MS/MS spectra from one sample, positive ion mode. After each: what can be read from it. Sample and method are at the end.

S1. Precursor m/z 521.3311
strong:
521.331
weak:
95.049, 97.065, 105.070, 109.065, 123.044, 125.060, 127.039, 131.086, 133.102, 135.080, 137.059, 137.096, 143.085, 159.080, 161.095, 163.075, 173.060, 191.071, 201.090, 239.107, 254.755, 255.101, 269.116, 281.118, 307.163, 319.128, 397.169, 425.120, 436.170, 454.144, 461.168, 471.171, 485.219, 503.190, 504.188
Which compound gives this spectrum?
C25H46N4NaO6+; most likely C25H46N4O6 as [M+Na]+. No structure assigned. Another ion of the same compound would help confirm this. (p = 0.93). RT 5.3 min.
Fragment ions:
m/z 521.331 C25H46N4NaO6+ (precursor)
m/z 281.118 C18H17O3+
m/z 255.101 C16H15O3+
m/z 239.107 C16H15O2+
m/z 201.090 C13H13O2+
m/z 191.071 C11H11O3+
m/z 173.060 C11H9O2+
m/z 163.075 C10H11O2+
m/z 161.095 C11H13O+
m/z 159.080 C11H11O+
m/z 143.085 C11H11+
m/z 137.096 C9H13O+
m/z 137.059 C8H9O2+
m/z 135.080 C9H11O+
m/z 133.102 C10H13+
m/z 131.086 C10H11+
m/z 127.039 C6H7O3+
m/z 125.060 C7H9O2+
m/z 123.044 C7H7O2+
m/z 109.065 C7H9O+
m/z 105.070 C8H9+
m/z 97.065 C6H9O+
m/z 95.049 C6H7O+

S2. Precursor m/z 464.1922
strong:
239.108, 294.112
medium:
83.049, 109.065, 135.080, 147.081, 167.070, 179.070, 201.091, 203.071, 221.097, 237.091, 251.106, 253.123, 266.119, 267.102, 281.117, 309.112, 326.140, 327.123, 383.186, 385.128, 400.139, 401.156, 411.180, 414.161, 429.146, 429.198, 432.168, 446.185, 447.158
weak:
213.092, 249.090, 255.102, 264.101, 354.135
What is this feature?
By mass alone: 135.080 C9H11O+, 83.049 C5H7O+. RT 6.0 min.

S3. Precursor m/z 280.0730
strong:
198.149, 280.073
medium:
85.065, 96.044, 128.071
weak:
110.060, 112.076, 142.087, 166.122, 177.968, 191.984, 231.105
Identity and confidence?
By mass alone: 142.087 C7H12NO2+, 85.065 C5H9O+. RT 8.8 min.

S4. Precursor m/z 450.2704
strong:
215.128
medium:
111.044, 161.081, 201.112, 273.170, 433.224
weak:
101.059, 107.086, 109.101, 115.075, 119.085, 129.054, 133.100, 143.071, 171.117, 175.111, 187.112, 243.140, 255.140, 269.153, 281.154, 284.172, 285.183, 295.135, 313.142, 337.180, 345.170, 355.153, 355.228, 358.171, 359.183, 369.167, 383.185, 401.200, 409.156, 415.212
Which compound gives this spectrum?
C21H40NO9+; most likely C21H36O9 as [M+NH4]+. No structure assigned. A better scan would help confirm this. (p = 0.83). RT 9.2 min.
Fragment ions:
m/z 273.170 C14H25O5+
m/z 215.128 C11H19O4+
m/z 201.112 C10H17O4+
m/z 175.111 C12H15O+
m/z 171.117 C13H15+
m/z 161.081 C7H13O4+
m/z 143.071 C7H11O3+
m/z 133.100 C10H13+
m/z 129.054 C6H9O3+
m/z 119.085 C9H11+
m/z 115.075 C6H11O2+
m/z 111.044 C6H7O2+
m/z 109.101 C8H13+
m/z 107.086 C8H11+
m/z 101.059 C5H9O2+

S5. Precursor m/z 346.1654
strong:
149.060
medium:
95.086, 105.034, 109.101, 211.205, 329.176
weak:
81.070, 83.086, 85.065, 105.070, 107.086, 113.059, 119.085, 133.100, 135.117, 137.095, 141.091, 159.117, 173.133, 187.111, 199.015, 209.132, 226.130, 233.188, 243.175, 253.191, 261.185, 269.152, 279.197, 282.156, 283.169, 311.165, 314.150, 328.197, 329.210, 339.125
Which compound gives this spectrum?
Ion formula probably C19H24NO5+. (p = 0.63). RT 10.0 min.
Fragment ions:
m/z 269.152 C18H21O2+ loss of CH3NO3
m/z 243.175 C17H23O+
m/z 209.132 C16H17+
m/z 187.111 C13H15O+
m/z 173.133 C13H17+
m/z 159.117 C12H15+
m/z 149.060 C9H9O2+
m/z 141.091 C8H13O2+
m/z 135.117 C10H15+
m/z 133.100 C10H13+
m/z 119.085 C9H11+
m/z 113.059 C6H9O2+
m/z 109.101 C8H13+
m/z 107.086 C8H11+
m/z 105.070 C8H9+
m/z 105.034 C7H5O+
m/z 95.086 C7H11+
m/z 85.065 C5H9O+
m/z 83.086 C6H11+
m/z 81.070 C6H9+

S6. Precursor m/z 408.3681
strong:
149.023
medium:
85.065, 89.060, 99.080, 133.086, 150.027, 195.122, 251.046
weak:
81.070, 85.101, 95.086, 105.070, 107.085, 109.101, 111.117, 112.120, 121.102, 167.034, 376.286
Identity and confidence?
By mass alone: 133.086 C6H13O3+, 99.080 C6H11O+, 89.060 C4H9O2+, 85.065 C5H9O+, 81.070 C6H9+. RT 10.9 min.

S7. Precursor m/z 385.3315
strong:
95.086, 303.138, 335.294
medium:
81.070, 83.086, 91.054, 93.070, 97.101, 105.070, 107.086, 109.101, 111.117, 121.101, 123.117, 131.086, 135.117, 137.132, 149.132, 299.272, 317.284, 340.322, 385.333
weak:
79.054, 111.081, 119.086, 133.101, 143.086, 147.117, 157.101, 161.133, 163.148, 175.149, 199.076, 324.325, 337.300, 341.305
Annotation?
C23H45O4+; most likely C23H44O4 as [M+H]+. No structure assigned. (p = 0.79). RT 11.0 min.
Fragment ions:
m/z 385.333 C23H45O4+ (precursor)
m/z 341.305 C21H41O3+ loss of C2H4O
m/z 335.294 C22H39O2+ loss of CH6O2
m/z 317.284 C22H37O+ loss of CH8O3
m/z 299.272 C22H35+ loss of CH10O4
m/z 175.149 C13H19+
m/z 163.148 C12H19+
m/z 161.133 C12H17+
m/z 157.101 C12H13+
m/z 149.132 C11H17+
m/z 147.117 C11H15+
m/z 143.086 C11H11+
m/z 137.132 C10H17+
m/z 135.117 C10H15+
m/z 133.101 C10H13+
m/z 131.086 C10H11+
m/z 123.117 C9H15+
m/z 121.101 C9H13+
m/z 119.086 C9H11+
m/z 111.117 C8H15+
m/z 111.081 C7H11O+
m/z 109.101 C8H13+
m/z 107.086 C8H11+
m/z 105.070 C8H9+
m/z 97.101 C7H13+
m/z 95.086 C7H11+
m/z 93.070 C7H9+
m/z 91.054 C7H7+
m/z 83.086 C6H11+
m/z 81.070 C6H9+
m/z 79.054 C6H7+

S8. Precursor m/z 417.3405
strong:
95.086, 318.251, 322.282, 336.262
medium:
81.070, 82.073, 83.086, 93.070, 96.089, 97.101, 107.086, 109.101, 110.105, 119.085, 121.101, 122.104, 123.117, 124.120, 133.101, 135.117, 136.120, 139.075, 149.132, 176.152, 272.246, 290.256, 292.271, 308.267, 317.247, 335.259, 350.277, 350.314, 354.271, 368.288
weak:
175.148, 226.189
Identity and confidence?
Ion formula probably C23H46NO5+. What was isolated is the M+1 isotope of that ion. RT 11.1 min.

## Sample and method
Source given for the study: environmental samples
Instrument: Q Exactive
Study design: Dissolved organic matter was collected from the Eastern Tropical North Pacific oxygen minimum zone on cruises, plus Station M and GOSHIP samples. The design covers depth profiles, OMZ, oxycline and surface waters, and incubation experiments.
Extract: solid phase extraction (PPL), methanol
Material: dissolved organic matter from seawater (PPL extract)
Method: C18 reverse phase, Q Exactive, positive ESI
Data set: Lab ETNP 2017 and 2018
Accession: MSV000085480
